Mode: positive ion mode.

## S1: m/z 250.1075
picco 84.045: 2 C4H6NO+ / picco 85.029: 1 C4H5O2+ / picco 95.050: 1 C6H7O+ / picco 98.061: 3 C5H8NO+ / picco 99.045: 1 C5H7O2+ / picco 111.045: 2 C6H7O2+ / picco 114.056: 2 C5H8NO2+ / picco 124.076: 3 C7H10NO+ / picco 126.055: 4 C6H8NO2+ / picco 128.071: 1 C6H10NO2+ / picco 138.055: 2 C7H8NO2+ / picco 140.071: 4 C7H10NO2+ / picco 141.055: 1 C7H9O3+ / picco 146.097: 1 C10H12N+ / picco 151.075: 2 C9H11O2+ (loss of C4H5NO2) / picco 156.066: 2 C7H10NO3+ (loss of C6H6O) / picco 158.081: 2 C7H12NO3+ (loss of C6H4O) / picco 158.096: 1 / picco 164.071: 1 C9H10NO2+ (loss of C4H6O2) / picco 168.066: 2 C8H10NO3+ (loss of C5H6O) / picco 176.071: 1 C10H10NO2+ (loss of C3H6O2) / picco 182.082: 2 C9H12NO3+ (loss of C4H4O) / picco 186.092: 2 C12H12NO+ (loss of CH2O2 + H2O) / picco 188.108: 2 C12H14NO+ (loss of CH2O3) / picco 190.086: 3 / picco 197.082: 2 C10H13O4+ (loss of C3H3N) / picco 200.092: 3 C9H14NO4+ (loss of C4H2) / picco 204.102: 6 C12H14NO2+ (loss of CH2O2) / picco 206.118: 2 C12H16NO2+ (loss of CO2) / picco 218.082: 2 C12H12NO3+ (loss of CH4O) / picco 218.103: 4 / picco 222.077: 2 C11H12NO4+ (loss of C2H4) / picco 222.113: 2 C12H16NO3+ (loss of CO) / picco 232.096: 11 / picco 232.133: 4 / picco 250.108: 100 C13H16NO4+ precursor
What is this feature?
Composition C13H16NO4+; not identified further. (p = 0.99). RT 58 s.

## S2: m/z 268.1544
picco 96.081: 1 C6H10N+ / picco 113.060: 1 C6H9O2+ / picco 136.062: 2 C4H10NO4+ / picco 137.060: 1 C8H9O2+ / picco 138.092: 1 C8H12NO+ / picco 141.055: 1 C7H9O3+ / picco 148.076: 2 C9H10NO+ / picco 150.092: 1 C9H12NO+ / picco 162.091: 1 C10H12NO+ / picco 163.075: 1 C10H11O2+ / picco 166.086: 1 C9H12NO2+ / picco 176.071: 2 / picco 176.107: 2 C11H14NO+ (loss of C3H8O3) / picco 178.086: 1 C10H12NO2+ (loss of C4H10O2) / picco 180.102: 1 C10H14NO2+ (loss of C4H8O2) / picco 183.066: 2 C9H11O4+ (loss of C5H11N) / picco 194.082: 2 C10H12NO3+ (loss of C4H10O) / picco 204.066: 2 / picco 204.102: 1 C12H14NO2+ (loss of C2H8O2) / picco 206.083: 1 / picco 206.118: 1 C12H16NO2+ (loss of C2H6O2) / picco 208.134: 3 C12H18NO2+ (loss of C2H4O2) / picco 222.076: 2 / picco 222.113: 1 C12H16NO3+ (loss of C2H6O) / picco 222.150: 2 C13H20NO2+ (loss of CH2O2) / picco 223.109: 2 / picco 224.129: 2 C12H18NO3+ (loss of C2H4O) / picco 224.166: 2 C13H22NO2+ (loss of CO2) / picco 232.061: 2 / picco 232.098: 1 / picco 250.068: 4 / picco 250.111: 3 / picco 250.147: 3 / picco 250.181: 1 / picco 251.105: 2 / picco 268.156: 100 C14H22NO4+ precursor
Identity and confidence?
C14H22NO4+; most likely C14H21NO4 as [M+H]+. No structure assigned. A better scan would help confirm this. (p = 0.75). RT 56 s.

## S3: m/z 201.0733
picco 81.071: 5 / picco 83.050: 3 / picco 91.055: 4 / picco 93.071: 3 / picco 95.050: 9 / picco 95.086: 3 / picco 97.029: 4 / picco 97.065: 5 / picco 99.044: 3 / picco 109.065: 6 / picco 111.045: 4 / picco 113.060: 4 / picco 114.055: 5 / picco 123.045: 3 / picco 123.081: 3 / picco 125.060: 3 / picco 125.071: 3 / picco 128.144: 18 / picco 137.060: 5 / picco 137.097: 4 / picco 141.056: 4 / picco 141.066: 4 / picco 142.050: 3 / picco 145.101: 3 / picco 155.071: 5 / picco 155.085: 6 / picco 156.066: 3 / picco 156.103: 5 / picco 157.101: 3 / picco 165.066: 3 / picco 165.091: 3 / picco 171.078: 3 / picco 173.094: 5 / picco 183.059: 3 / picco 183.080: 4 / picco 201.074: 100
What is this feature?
Ion formula probably C7H14NaO5+. A better scan would help confirm this. RT 53 s.

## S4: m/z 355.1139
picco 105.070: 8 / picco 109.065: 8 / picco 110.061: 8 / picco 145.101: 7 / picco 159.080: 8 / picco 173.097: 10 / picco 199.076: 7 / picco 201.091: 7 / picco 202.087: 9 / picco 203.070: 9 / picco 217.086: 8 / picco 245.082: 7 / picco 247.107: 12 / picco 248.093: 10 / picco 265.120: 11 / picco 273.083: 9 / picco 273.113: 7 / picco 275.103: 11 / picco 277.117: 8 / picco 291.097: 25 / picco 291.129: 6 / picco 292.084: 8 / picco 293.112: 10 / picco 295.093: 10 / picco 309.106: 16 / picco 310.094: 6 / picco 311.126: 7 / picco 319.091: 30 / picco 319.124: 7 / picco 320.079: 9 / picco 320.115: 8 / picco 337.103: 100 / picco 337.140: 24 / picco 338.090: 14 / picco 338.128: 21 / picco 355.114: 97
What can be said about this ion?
C15H19N2O8+; most likely C15H18N2O8 as [M+H]+. No structure assigned. RT 56 s.

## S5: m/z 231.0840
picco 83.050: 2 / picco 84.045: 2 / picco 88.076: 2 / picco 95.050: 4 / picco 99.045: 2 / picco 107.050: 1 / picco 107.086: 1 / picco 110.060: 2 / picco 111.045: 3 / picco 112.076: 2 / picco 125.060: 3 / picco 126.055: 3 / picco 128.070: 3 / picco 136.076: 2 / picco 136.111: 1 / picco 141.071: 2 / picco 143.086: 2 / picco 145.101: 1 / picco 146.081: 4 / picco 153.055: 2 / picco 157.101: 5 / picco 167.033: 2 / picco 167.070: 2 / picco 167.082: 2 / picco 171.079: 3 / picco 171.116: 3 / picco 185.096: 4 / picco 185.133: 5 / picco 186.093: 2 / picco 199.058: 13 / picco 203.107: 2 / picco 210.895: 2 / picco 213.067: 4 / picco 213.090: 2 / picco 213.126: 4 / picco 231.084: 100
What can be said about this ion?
Composition C8H16NaO6+; not identified further. A better scan would help confirm this. RT 52 s.

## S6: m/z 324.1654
picco 82.066: 6 C5H8N+ / picco 83.050: 6 C5H7O+ / picco 85.029: 8 C4H5O2+ / picco 87.045: 29 C4H7O2+ / picco 88.076: 8 C4H10NO+ / picco 94.066: 7 C6H8N+ / picco 95.050: 8 C6H7O+ / picco 98.061: 19 C5H8NO+ / picco 101.060: 9 C5H9O2+ / picco 109.065: 6 C7H9O+ / picco 110.061: 6 C6H8NO+ / picco 111.044: 11 C6H7O2+ / picco 113.060: 11 C6H9O2+ / picco 116.071: 17 C5H10NO2+ / picco 127.039: 6 C6H7O3+ / picco 130.086: 66 C6H12NO2+ / picco 137.060: 7 C8H9O2+ / picco 138.055: 11 C7H8NO2+ / picco 139.040: 6 C7H7O3+ / picco 144.066: 6 C6H10NO3+ / picco 144.102: 9 C7H14NO2+ / picco 146.082: 12 C6H12NO3+ / picco 148.098: 6 C6H14NO3+ / picco 160.097: 7 C7H14NO3+ / picco 164.071: 6 C9H10NO2+ / picco 204.123: 6 C9H18NO4+ / picco 256.118: 5 C12H18NO5+ (loss of CH8O3) / picco 260.090: 7 / picco 260.114: 10 C11H18NO6+ (loss of C2H8O2) / picco 274.129: 26 C12H20NO6+ (loss of CH6O2) / picco 278.108: 10 / picco 292.139: 100 C12H22NO7+ (loss of CH4O) / picco 306.099: 15 / picco 306.156: 29 C13H24NO7+ (loss of H2O) / picco 307.091: 13 / picco 307.128: 15
Best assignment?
C13H26NO8+; most likely C13H25NO8 as [M+H]+. No structure assigned. (p = 0.87). RT 51 s.

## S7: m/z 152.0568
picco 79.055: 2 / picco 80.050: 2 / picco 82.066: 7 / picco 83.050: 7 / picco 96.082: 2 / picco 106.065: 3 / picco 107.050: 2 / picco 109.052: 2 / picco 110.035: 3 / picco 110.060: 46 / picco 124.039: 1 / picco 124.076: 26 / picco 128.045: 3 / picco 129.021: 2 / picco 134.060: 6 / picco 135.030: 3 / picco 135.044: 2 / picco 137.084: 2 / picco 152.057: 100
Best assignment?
Composition C5H6N5O+; not identified further. RT 52 s.

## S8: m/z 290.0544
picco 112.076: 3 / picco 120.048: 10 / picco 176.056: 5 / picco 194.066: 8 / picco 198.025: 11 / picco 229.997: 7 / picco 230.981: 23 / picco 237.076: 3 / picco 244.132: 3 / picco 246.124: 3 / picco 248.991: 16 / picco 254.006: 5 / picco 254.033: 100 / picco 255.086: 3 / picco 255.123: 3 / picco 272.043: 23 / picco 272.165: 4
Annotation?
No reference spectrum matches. No formula scored well. Losses from the precursor: 2 H2O to 254.033, C3H9N to 230.981. RT 52 s.

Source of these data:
Source given for the study: environmental samples
Mass spectrometer: Q Exactive
Preparation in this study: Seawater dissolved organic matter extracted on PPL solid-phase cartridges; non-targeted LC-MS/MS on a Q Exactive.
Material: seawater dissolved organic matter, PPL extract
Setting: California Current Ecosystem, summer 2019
Extract: PPL solid-phase extraction
Title: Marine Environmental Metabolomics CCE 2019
